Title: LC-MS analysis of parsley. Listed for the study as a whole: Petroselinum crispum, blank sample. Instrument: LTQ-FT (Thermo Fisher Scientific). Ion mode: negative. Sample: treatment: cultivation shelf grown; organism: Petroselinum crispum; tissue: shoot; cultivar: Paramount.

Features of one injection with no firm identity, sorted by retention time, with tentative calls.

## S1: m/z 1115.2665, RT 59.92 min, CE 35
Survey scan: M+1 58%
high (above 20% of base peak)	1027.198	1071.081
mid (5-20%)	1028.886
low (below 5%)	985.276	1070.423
Ion formula probably C54H51O26-. This ion alone may not settle the call. Estimated probability 0.50.
Peaks: 1027.198 = C53H39O22- loss of CH12O4

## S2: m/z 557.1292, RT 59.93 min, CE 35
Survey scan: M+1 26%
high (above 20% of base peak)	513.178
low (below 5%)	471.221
Ion formula probably C27H25O13-. A better scan would help confirm this. Some main peaks are unassigned, so the spectrum may be mixed.

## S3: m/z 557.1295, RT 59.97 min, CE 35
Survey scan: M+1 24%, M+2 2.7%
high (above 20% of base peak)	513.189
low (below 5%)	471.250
Ion formula probably C27H25O13-. A better scan would help confirm this. Some main peaks are unassigned, so the spectrum may be mixed.
